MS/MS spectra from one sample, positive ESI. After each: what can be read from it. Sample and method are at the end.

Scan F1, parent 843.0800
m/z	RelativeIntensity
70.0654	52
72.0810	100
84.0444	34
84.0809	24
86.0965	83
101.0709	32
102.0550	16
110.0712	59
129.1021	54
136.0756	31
By mass alone: 136.0756 C8H10NO+, 129.1021 C6H13N2O+, 110.0712 C5H8N3+, 102.0550 C4H8NO2+, 101.0709 C4H9N2O+, 86.0965 C5H12N+, 84.0809 C5H10N+, 84.0444 C4H6NO+, 72.0810 C4H10N+, 70.0654 C4H8N+. Formula: undetermined. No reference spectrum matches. RT 4.0 min.

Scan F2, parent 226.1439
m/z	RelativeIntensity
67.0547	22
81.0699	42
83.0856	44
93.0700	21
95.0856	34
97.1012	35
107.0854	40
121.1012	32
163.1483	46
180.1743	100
Mass differences fit C5H7NO3 to 97.1012. By mass alone: 163.1483 C12H19+, 121.1012 C9H13+, 107.0854 C8H11+, 97.1012 C7H13+, 95.0856 C7H11+, 93.0700 C7H9+, 83.0856 C6H11+, 81.0699 C6H9+, 67.0547 C5H7+. Formula: undetermined. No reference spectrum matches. RT 4.3 min.

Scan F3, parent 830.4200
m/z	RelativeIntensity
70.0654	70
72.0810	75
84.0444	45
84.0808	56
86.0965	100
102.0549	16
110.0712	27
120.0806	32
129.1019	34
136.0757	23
By mass alone: 136.0757 C8H10NO+, 129.1019 C6H13N2O+, 120.0806 C8H10N+, 110.0712 C5H8N3+, 102.0549 C4H8NO2+, 86.0965 C5H12N+, 84.0808 C5H10N+, 84.0444 C4H6NO+, 72.0810 C4H10N+, 70.0654 C4H8N+. Formula: undetermined. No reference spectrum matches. RT 4.5 min.

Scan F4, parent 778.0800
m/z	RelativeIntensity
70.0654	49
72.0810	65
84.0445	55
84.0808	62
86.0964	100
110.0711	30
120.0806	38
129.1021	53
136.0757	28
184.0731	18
By mass alone: 136.0757 C8H10NO+, 129.1021 C6H13N2O+, 120.0806 C8H10N+, 110.0711 C5H8N3+, 86.0964 C5H12N+, 84.0808 C5H10N+, 84.0445 C4H6NO+, 72.0810 C4H10N+, 70.0654 C4H8N+. Formula: undetermined. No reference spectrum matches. RT 4.6 min.

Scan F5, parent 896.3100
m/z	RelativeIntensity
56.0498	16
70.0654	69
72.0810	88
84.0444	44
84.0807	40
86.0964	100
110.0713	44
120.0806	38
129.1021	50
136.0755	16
By mass alone: 136.0755 C8H10NO+, 129.1021 C6H13N2O+, 120.0806 C8H10N+, 110.0713 C5H8N3+, 86.0964 C5H12N+, 84.0807 C5H10N+, 84.0444 C4H6NO+, 72.0810 C4H10N+, 70.0654 C4H8N+, 56.0498 C3H6N+. Formula: undetermined. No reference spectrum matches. RT 4.6 min.

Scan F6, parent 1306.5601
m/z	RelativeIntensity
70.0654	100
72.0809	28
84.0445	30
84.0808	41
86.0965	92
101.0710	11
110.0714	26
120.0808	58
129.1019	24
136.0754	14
By mass alone: 136.0754 C8H10NO+, 129.1019 C6H13N2O+, 120.0808 C8H10N+, 110.0714 C5H8N3+, 101.0710 C4H9N2O+, 86.0965 C5H12N+, 84.0808 C5H10N+, 84.0445 C4H6NO+, 72.0809 C4H10N+, 70.0654 C4H8N+. Formula: undetermined. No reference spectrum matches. RT 4.7 min.

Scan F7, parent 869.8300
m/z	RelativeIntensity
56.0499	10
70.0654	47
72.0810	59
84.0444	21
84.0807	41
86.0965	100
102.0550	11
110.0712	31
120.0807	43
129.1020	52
By mass alone: 129.1020 C6H13N2O+, 120.0807 C8H10N+, 110.0712 C5H8N3+, 102.0550 C4H8NO2+, 86.0965 C5H12N+, 84.0807 C5H10N+, 84.0444 C4H6NO+, 72.0810 C4H10N+, 70.0654 C4H8N+, 56.0499 C3H6N+. Formula: undetermined. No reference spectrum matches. RT 4.7 min.

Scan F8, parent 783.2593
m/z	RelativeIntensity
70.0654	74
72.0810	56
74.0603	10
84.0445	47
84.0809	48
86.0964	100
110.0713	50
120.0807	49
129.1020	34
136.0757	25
By mass alone: 136.0757 C8H10NO+, 129.1020 C6H13N2O+, 120.0807 C8H10N+, 110.0713 C5H8N3+, 86.0964 C5H12N+, 84.0809 C5H10N+, 84.0445 C4H6NO+, 74.0603 C3H8NO+, 72.0810 C4H10N+, 70.0654 C4H8N+. Formula: undetermined. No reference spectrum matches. RT 4.8 min.

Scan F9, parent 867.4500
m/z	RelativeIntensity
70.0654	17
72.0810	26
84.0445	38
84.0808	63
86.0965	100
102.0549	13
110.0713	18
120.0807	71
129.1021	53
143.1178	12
By mass alone: 143.1178 C7H15N2O+, 129.1021 C6H13N2O+, 120.0807 C8H10N+, 110.0713 C5H8N3+, 102.0549 C4H8NO2+, 86.0965 C5H12N+, 84.0808 C5H10N+, 84.0445 C4H6NO+, 72.0810 C4H10N+, 70.0654 C4H8N+. Formula: undetermined. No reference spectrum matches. RT 4.8 min.

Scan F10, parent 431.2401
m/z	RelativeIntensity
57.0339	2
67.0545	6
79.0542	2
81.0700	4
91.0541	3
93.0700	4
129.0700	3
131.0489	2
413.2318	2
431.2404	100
By mass alone: 129.0700 C10H9+, 93.0700 C7H9+, 91.0541 C7H7+, 81.0700 C6H9+, 79.0542 C6H7+, 67.0545 C5H7+, 57.0339 C3H5O+. Ranked ion formulas (unconfirmed): C23H36NaO6+ (score 0.16, explains 95%). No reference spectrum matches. RT 5.0 min.

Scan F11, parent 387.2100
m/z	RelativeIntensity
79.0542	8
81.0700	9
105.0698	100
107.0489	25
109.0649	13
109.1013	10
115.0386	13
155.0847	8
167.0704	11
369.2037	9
By mass alone: 167.0704 C9H11O3+, 115.0386 C5H7O3+, 109.1013 C8H13+, 109.0649 C7H9O+, 107.0489 C7H7O+, 105.0698 C8H9+, 81.0700 C6H9+, 79.0542 C6H7+. Formula: undetermined. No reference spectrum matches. RT 5.1 min.

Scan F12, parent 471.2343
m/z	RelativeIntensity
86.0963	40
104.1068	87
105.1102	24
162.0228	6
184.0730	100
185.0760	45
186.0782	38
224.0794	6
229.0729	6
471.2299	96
By mass alone: 104.1068 C5H14NO+, 86.0963 C5H12N+. Formula: undetermined. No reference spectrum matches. RT 5.6 min.

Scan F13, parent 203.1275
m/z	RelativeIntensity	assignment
55.0547	23	C4H7+
83.0856	23	C6H11+
91.0543	9	C7H7+
97.1011	96	C7H13+
107.0854	35	C8H11+ loss of C2H8O4
119.0855	21	C9H11+ loss of CH8O4
125.0961	100	C8H13O+ loss of C2H6O3
135.0802	17	C9H11O+ loss of CH8O3
185.1326	8
203.1276	30	C10H19O4+ precursor
Tentatively COC(=O)CCCCCCCC(=O)O (C10H18O4, [M+H]+). RT 6.3 min.
Candidates for C10H18O4 [M+H]+, with the chance of each: COC(=O)CCCCCCCC(=O)O: 0.51 | Sebacic acid, O=C(O)CCCCCCCCC(=O)O: 0.09 | not listed: 0.40

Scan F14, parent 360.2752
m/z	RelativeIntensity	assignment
67.0546	27	C5H7+
71.0858	100	C5H11+
81.0700	24	C6H9+
93.0699	29	C7H9+
95.0854	22	C7H11+
97.1012	22	C7H13+
99.0805	79	C6H11O+
125.0961	35	C8H13O+
203.1271	29	C10H19O4+
277.2149	37	C18H29O2+ loss of CH9NO3
Likely formula C19H34O5 ([M+NH4]+, ion C19H38NO5+). RT 6.8 min.
Candidates for C19H34O5 [M+NH4]+, with the chance of each: 10-nonanoyloxy-10-oxodecanoic acid, CCCCCCCCC(=O)OC(=O)CCCCCCCCC(=O)O: 0.08 | 9-decanoyloxy-9-oxononanoic acid, CCCCCCCCCC(=O)OC(=O)CCCCCCCC(=O)O: 0.04 | not listed: 0.88

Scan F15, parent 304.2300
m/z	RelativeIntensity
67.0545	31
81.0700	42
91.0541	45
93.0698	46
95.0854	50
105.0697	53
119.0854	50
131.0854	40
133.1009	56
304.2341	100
By mass alone: 95.0854 C7H11+, 93.0698 C7H9+, 91.0541 C7H7+, 81.0700 C6H9+, 67.0545 C5H7+. Ranked ion formulas (unconfirmed): C16H34NO2S+ (score 0.25, explains 87%). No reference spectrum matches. RT 6.9 min.

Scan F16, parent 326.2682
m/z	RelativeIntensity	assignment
57.0703	5	C4H9+
62.0604	100	C2H8NO+
69.0703	10	C5H9+
81.0700	21	C6H9+
95.0853	17	C7H11+
97.1011	6	C7H13+
121.1012	5	C9H13+
185.0956	5
241.2354	4
326.2700	6	C19H36NO3+ precursor
Tentatively the lipid NAE 17:2;O (C19H35NO3, [M+H]+). RT 7.5 min.

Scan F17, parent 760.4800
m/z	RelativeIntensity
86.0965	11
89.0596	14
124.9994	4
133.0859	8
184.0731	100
By mass alone: 133.0859 C6H13O3+, 89.0596 C4H9O2+, 86.0965 C5H12N+. Formula: undetermined. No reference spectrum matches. RT 7.6 min.

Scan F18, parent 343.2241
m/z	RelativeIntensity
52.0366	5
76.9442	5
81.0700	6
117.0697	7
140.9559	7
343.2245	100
Best ion formula, uncertain: C20H32NaO3+. RT 7.7 min.

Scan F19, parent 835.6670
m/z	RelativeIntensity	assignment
86.0964	34	C5H12N+
146.9814	22	C2H5NaO4P+
184.0730	100
185.0765	5
652.5952	6
Best ion formula, uncertain: C47H93N2NaO6P+. RT 8.8 min.

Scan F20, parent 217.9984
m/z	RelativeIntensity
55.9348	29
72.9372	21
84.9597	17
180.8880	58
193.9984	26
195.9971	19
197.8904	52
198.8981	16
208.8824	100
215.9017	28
Likely inorganic or metal-containing ion. RT 12.2 min.

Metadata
Source: Mus musculus
Instrument: Q Exactive
Study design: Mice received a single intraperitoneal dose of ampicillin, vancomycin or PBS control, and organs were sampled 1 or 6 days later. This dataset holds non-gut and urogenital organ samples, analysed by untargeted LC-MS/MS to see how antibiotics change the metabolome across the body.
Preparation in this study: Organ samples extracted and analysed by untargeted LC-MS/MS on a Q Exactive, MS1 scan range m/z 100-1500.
Sample metadata: sex: female; material: heart
Dataset: ABX 3D Mouse Plates 22-28
Accession: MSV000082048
